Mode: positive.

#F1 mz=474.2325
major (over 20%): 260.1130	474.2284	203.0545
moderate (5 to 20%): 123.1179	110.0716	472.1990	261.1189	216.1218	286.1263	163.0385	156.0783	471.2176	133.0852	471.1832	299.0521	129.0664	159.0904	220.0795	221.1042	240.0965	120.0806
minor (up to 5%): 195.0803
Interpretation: Fragments with one fitting formula: 129.0664 C5H9N2O2+, 120.0806 C8H10N+. Retention time: 216 s.

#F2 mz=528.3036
major (over 20%): 245.1136 [C10H17N2O5+]
moderate (5 to 20%): 246.1160	171.1140	86.0972 [C5H12N+]	526.2124	281.0441 [C16H9O5+]	70.0667	299.0547
minor (up to 5%): 163.0392 [C9H7O3+]	297.0769	341.0633	177.0557	136.0766	354.1368	297.0363	110.0729	279.0684	346.1667	227.1028	199.1051	295.0608	172.0764
Interpretation: Tentative composition C24H42N5O8+. (p = 0.84). Retention time: 217 s.
Possible structures for C24H41N5O8 [M+H]+ (probability): CCC(C)C(NC(=O)CNC(=O)C(N)CC(C)C)C(=O)N1CCCC1C(=O)NC(CCC(=O)O)C(=O)O (0.18) | CC(C)CC(NC(=O)C(NC(=O)C(C)N)C(C)C)C(=O)N1CCCC1C(=O)NC(CCC(=O)O)C(=O)O (in silico) (0.05) | CC(=O)NC(CCCCN)C(=O)NC(CC(C)C)C(=O)N1CCCC1C(=O)NC(CCC(=O)O)C(=O)O (in silico) (0.03) | other (0.74)

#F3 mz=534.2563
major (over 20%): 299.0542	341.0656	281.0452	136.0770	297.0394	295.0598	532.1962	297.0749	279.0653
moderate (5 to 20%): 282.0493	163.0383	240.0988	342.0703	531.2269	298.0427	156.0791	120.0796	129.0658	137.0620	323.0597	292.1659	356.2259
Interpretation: Composition C25H36N5O8+; not identified further. A better scan would help confirm this. Retention time: 221 s.

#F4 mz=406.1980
major (over 20%): 136.0764 [C8H10NO+]	404.1670	213.0569	247.1076 [C13H15N2O3+ (C7H13NO3 lost)]	150.0916 [C9H12NO+]	120.0812 [C8H10N+]	204.0991	358.1988
moderate (5 to 20%): 226.1437 [C12H20NO3+ (C8H8N2O3 lost)]	137.0795	149.0751	202.0865 [C12H12NO2+]	374.1075	176.0701 [C10H10NO2+]	110.0728	274.1073 [C15H16NO4+ (C5H12N2O2 lost)]	195.0837	163.0391 [C9H7O3+]	258.0777	132.1019 [C6H14NO2+]	376.1158	148.0749
Interpretation: Tentative composition C20H28N3O6+. (p = 0.57). Retention time: 230 s.

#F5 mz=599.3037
major (over 20%): 201.1239 [C9H17N2O3+]	425.2417	197.1293 [C10H17N2O2+]	86.0969 [C5H12N+]	147.0756	225.1246 [C11H17N2O3+]	453.2354 [C21H33N4O7+ (C5H10N2O3 lost)]	340.1501 [C15H22N3O6+]
moderate (5 to 20%): 597.2404	229.1187 [C10H17N2O4+]	597.2839	129.0656 [C5H9N2O2+]	163.0402	426.2455	130.0512	596.2601	211.1450 [C11H19N2O2+]	183.1156	169.0975 [C8H13N2O2+]	155.1180 [C8H15N2O+]	202.1273	358.1602
Interpretation: C26H43N6O10+; most likely C26H42N6O10 as [M+H]+. No structure assigned. (p = 0.90). Retention time: 230 s.

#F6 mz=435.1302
major (over 20%): 243.0665 [C14H11O4+ (C7H12O6 lost)]	81.0342 [C5H5O+]	215.0708 [C13H11O3+]	197.0600 [C13H9O2+]
moderate (5 to 20%): 169.0664	147.0446 [C9H7O2+]	244.0693	177.0530	432.1794	433.1989	239.1798	187.0755 [C12H11O2+]	175.0389 [C10H7O3+]	163.0388 [C9H7O3+]	225.0551 [C14H9O3+]	354.1328	120.0800	197.1320 [C15H17+]	201.0540 [C12H9O3+]	245.0823 [C14H13O4+ (C7H10O6 lost)]	199.0752 [C13H11O2+]	141.0715
Interpretation: Tentative composition C21H23O10+. (p = 0.87). Retention time: 237 s.

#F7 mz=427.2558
major (over 20%): 86.0973 [C5H12N+]	197.1287 [C10H17N2O2+]	203.1395 [C9H19N2O3+]
moderate (5 to 20%): 225.1242 [C11H17N2O3+]	198.1314	87.1004	183.1484	157.1346 [C8H17N2O+]	185.1306	141.0655 [C6H9N2O2+]	84.0447 [C4H6NO+]
minor (up to 5%): 129.0668 [C5H9N2O2+]	199.1807 [C11H23N2O+]	328.2260	338.2065	231.1700	245.0803	204.1419	227.1749	163.0388	310.2136	211.1451
Interpretation: C20H35N4O6+; most likely C20H34N4O6 as [M+H]+. No structure assigned. (p = 0.82). Retention time: 240 s.
Possible structures for C20H34N4O6 [M+H]+ (probability): CC(C)CC(NC(=O)C(CC(C)C)NC(=O)C1CCC(=O)N1)C(=O)NC(C)C(=O)O (in silico) (0.07) | CCC(C)C(NC(=O)C1CCC(=O)N1)C(=O)NC(C(=O)NC(C)C(=O)O)C(C)CC (in silico) (0.05) | CCC(C)C(NC(=O)C1CCC(=O)N1)C(=O)NC(CC(C)C)C(=O)NC(C)C(=O)O (in silico) (0.03) | other (0.85)

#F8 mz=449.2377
major (over 20%): 449.2366 [C20H34N4NaO6+ precursor]	378.2003 [C17H29N3NaO5+ (C3H5NO lost)]
moderate (5 to 20%): 265.1165 [C11H18N2NaO4+ (C9H16N2O2 lost)]	379.2047	246.1218 [C11H17N3NaO2+]	332.1951 [C16H27N3NaO3+ (C4H7NO3 lost)]	360.1902 [C17H27N3NaO4+ (C3H7NO2 lost)]	447.1861	255.0653
minor (up to 5%): 247.1087 [C13H15N2O3+]	219.1110 [C10H16N2NaO2+]	231.1135 [C13H15N2O2+]	120.0808 [C8H10N+]	447.1677	110.0728	446.1981	380.2040	225.1184	228.1041	142.0863	195.0853	447.2681
Interpretation: C20H34N4NaO6+; most likely C20H34N4O6 as [M+Na]+. No structure assigned. This ion alone may not settle the call. (p = 0.77). Retention time: 240 s.

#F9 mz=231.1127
major (over 20%): 215.0819 [C12H11N2O2+ (CH4 lost)]	231.1125 [C13H15N2O2+ precursor]	121.0762 [C7H9N2+ (C6H6O2 lost)]	216.0870
moderate (5 to 20%): 190.0627	199.0846	187.0860 [C11H11N2O+ (C2H4O lost)]	229.0965	188.0932	129.0695 [C10H9+ (C3H6N2O2 lost)]	161.0555	174.0915 [C11H12NO+ (C2H3NO lost)]	145.0765 [C9H9N2+ (C4H6O2 lost)]	214.0791	147.0404
minor (up to 5%): 160.0752 [C10H10NO+ (C3H5NO lost)]	171.0735	186.0638	108.0665	155.0895	204.1012	165.0759
Interpretation: C13H15N2O2+; most likely C13H14N2O2 as [M+H]+. No structure assigned. (p = 0.81). Retention time: 242 s.
Possible structures for C13H14N2O2 [M+H]+ (probability): 2-methoxy-4-[(E)-2-(5-methyl-1H-pyrazol-3-yl)ethenyl]phenol, COc1cc(C=Cc2cc(C)[nH]n2)ccc1O (0.08) | 3-methoxy-4-[(E)-2-(5-methyl-1H-pyrazol-3-yl)ethenyl]phenol, COc1cc(O)ccc1C=Cc1cc(C)[nH]n1 (0.05) | 2-methoxy-5-[2-(5-methyl-1H-pyrazol-3-yl)ethenyl]phenol, COc1ccc(C=Cc2cc(C)[nH]n2)cc1O (0.04) | other (0.83)

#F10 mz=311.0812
major (over 20%): 156.0770 [C6H10N3O2+ (piece *Nc1cc(OC)nc(OC)n1)]	156.0117 [C6H6NO2S+ (piece *S(=O)(=O)c1ccc(N)cc1)]	108.0448 [C6H6NO+]
moderate (5 to 20%): 311.0814 [C12H15N4O4S+ precursor]	245.1037 [C12H13N4O2+ (H2O2S lost)]	154.0616 [C6H8N3O2+ (piece *Nc1cc(OC)nc(OC)n1)]	155.0689	92.0502 [C6H6N+ (piece *c1ccc(N)cc1)]	218.0230 [C6H8N3O4S+ (piece *S(=O)(=O)Nc1cc(OC)nc(OC)n1)]	173.0584	157.0798	230.0804
minor (up to 5%): 141.0533	127.0513	157.0489	110.0599	157.0142	109.0486
Interpretation: [M+H]+ of C12H14N4O4S, probably Sulfadimethoxine, COc1cc(NS(=O)(=O)c2ccc(N)cc2)nc(OC)n1. Class: Benzene and substituted derivatives. (p = 0.79). Retention time: 259 s.
Possible structures for C12H14N4O4S [M+H]+ (probability): Sulfadimethoxine, COc1cc(NS(=O)(=O)c2ccc(N)cc2)nc(OC)n1 (0.79) | sulphamoprine, COc1cc(OC)nc(NS(=O)(=O)c2ccc(N)cc2)n1 (0.09) | Sulfadoxine, COc1ncnc(NS(=O)(=O)c2ccc(N)cc2)c1OC (0.05) | other (0.07)

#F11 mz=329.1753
major (over 20%): 329.1741 [C20H25O4+ precursor]	137.0592 [C8H9O2+ (C12H16O2 lost)]	147.0434 [C9H7O2+ (C11H18O2 lost)]	213.0921 [C14H13O2+ (C6H12O2 lost)]	293.1537 [C20H21O2+ (2 H2O lost)]
moderate (5 to 20%): 123.0434 [C7H7O2+]	237.1274 [C17H17O+ (C3H8O3 lost)]	161.0589	233.0953 [C17H13O+ (C3H12O3 lost)]	235.1094	311.1621	267.1376 [C18H19O2+ (C2H6O2 lost)]	157.1009 [C12H13+ (C8H12O4 lost)]	143.0849 [C11H11+ (C9H14O4 lost)]	249.1283 [C18H17O+ (C2H8O3 lost)]	251.1440 [C18H19O+ (C2H6O3 lost)]	275.1425 [C20H19O+ (3 H2O lost)]	251.1065 [C17H15O2+ (C3H10O2 lost)]	187.0734	265.1197	129.0713	145.1010 [C11H13+ (C9H12O4 lost)]
Interpretation: C20H25O4+; most likely C20H24O4 as [M+H]+. No structure assigned. (p = 0.82). Retention time: 263 s.

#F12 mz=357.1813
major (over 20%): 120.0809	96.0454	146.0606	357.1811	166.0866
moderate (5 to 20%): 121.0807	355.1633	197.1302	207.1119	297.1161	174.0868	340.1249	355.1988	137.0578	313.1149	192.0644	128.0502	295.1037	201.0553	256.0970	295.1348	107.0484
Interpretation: Fragments with one fitting formula: 128.0502 C9H6N+, 120.0809 C8H10N+. Possible markers: 120.0809 (phenylalanine immonium). Retention time: 266 s.

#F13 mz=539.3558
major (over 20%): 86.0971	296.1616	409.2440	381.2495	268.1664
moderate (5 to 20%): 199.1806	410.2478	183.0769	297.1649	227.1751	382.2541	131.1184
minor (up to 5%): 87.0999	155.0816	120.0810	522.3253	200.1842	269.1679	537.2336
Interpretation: Fragments with one fitting formula: 131.1184 C6H15N2O+, 86.0971 C5H12N+. Possible markers: 86.0971 (leucine or isoleucine immonium). Retention time: 271 s.

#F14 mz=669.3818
major (over 20%): 425.2031 [C19H29N4O7+]	397.2083	312.1194 [C13H18N3O6+]	86.0972 [C5H12N+]	245.1850	538.2856 [C25H40N5O8+ (C6H13NO2 lost)]	426.2072	398.2121
moderate (5 to 20%): 284.1244 [C12H18N3O5+]	199.1812 [C11H23N2O+]	313.1207	510.2925 [C24H40N5O7+ (C7H13NO3 lost)]	241.0824	227.1743	163.0403	539.2903	246.1912	157.1342 [C8H17N2O+]
minor (up to 5%): 667.2930	666.3155	427.2055	667.2406
Interpretation: C31H53N6O10+; most likely C31H52N6O10 as [M+H]+. No structure assigned. (p = 0.78). Retention time: 278 s.

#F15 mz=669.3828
major (over 20%): 425.2043 [C19H29N4O7+]	397.2100	312.1192 [C13H18N3O6+]	86.0972 [C5H12N+]	538.2877 [C25H40N5O8+ (C6H13NO2 lost)]	163.0388 [C9H7O3+]	398.2133	426.2076
moderate (5 to 20%): 284.1234	338.2065	199.1795	409.2492	539.2947	667.2643	241.0825	227.1747	666.2681	120.0802 [C8H10N+]	313.1226	245.1859 [C12H25N2O3+]	666.3257	229.1559 [C11H21N2O3+]
Interpretation: C31H53N6O10+; most likely C31H52N6O10 as [M+H]+. No structure assigned. (p = 0.75). Retention time: 279 s.

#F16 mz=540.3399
major (over 20%): 86.0975 [C5H12N+]	245.1856 [C12H25N2O3+]	296.1614 [C14H22N3O4+]	199.1808 [C11H23N2O+]
moderate (5 to 20%): 268.1665 [C13H22N3O3+]	381.2517	409.2449 [C20H33N4O5+ (C6H13NO2 lost)]	183.0765 [C8H11N2O3+]	191.0693	227.1755 [C12H23N2O2+]	155.0829	132.1022 [C6H14NO2+]	177.0558 [C10H9O3+]
minor (up to 5%): 297.1627	246.1853 [C16H24NO+]	538.2029	87.0997	382.2543	269.1677	120.0815	410.2502	156.0810
Interpretation: C26H46N5O7+; most likely C26H45N5O7 as [M+H]+. No structure assigned. (p = 0.89). Retention time: 282 s.

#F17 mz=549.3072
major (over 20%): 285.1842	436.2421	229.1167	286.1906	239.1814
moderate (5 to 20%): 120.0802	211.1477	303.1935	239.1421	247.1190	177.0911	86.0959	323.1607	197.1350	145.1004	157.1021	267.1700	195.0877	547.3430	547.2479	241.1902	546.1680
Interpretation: Fragments with one fitting formula: 157.1021 C12H13+, 120.0802 C8H10N+, 86.0959 C5H12N+. Possible markers: 120.0802 (phenylalanine immonium). Retention time: 315 s.

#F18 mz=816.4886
major (over 20%): 572.3080 [C29H42N5O7+]	501.2711	136.0759 [C8H10NO+]	338.2081	573.3110	473.2766	502.2740	685.3920 [C35H53N6O8+ (C6H13NO2 lost)]
moderate (5 to 20%): 348.1937	474.2799	245.1863 [C12H25N2O3+]	686.3949	235.1077 [C12H15N2O3+]	339.2110	185.1287 [C9H17N2O2+]	137.0789	86.0970 [C5H12N+]	310.2133 [C16H28N3O3+]	574.3127	479.2876
minor (up to 5%): 316.2239	503.2763
Interpretation: C41H66N7O10+; most likely C41H65N7O10 as [M+H]+. No structure assigned. (p = 0.75). Retention time: 327 s.

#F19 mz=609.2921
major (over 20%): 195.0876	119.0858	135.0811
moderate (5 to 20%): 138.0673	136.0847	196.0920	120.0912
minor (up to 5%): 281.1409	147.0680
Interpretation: Fragments with one fitting formula: 135.0811 C9H11O+, 119.0858 C9H11+. Retention time: 379 s.

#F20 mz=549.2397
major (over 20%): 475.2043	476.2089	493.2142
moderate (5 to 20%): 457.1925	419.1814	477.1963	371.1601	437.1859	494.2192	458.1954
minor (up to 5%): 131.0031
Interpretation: Formula candidates: C34H33N2O5+ (score 0.25, explains 95%). Retention time: 397 s.

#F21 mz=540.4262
major (over 20%): 340.3216 [C21H42NO2+]	283.2636 [C18H35O2+]	540.4283 [C31H58NO6+ precursor]	341.3268	123.1178 [C9H15+]
moderate (5 to 20%): 102.0921 [C5H12NO+]
minor (up to 5%): 284.2730	81.0699	342.3277
Interpretation: C31H58NO6+; most likely C31H57NO6 as [M+H]+. No structure assigned. (p = 0.81). Retention time: 476 s.
Possible structures for C31H57NO6 [M+H]+ (probability): CCCCCCCCCCCCCCCC(=O)OCCN1C(C)(C)CC(OC(=O)CCC(=O)O)CC1(C)C (in silico) (0.23) | other (0.77)

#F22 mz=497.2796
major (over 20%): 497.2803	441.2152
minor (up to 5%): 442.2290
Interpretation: Tentative composition C32H37N2O3+. A better scan would help confirm this. Retention time: 491 s.

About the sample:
Source given for the study: food fermentation metagenome
Instrument: maXis
Preparation in this study: Standard ethanol extraction; C18 reversed-phase UHPLC; Bruker maXis Impact QTOF, positive mode data-dependent MS/MS.
Sample: beverage type: coffee; material: Coffee, iced, unsweetened, Starbucks; method: C18 UHPLC, positive mode, maXis Impact; extract: ethanol
Project: GFOP - Food - Beverage - plate28 beverage
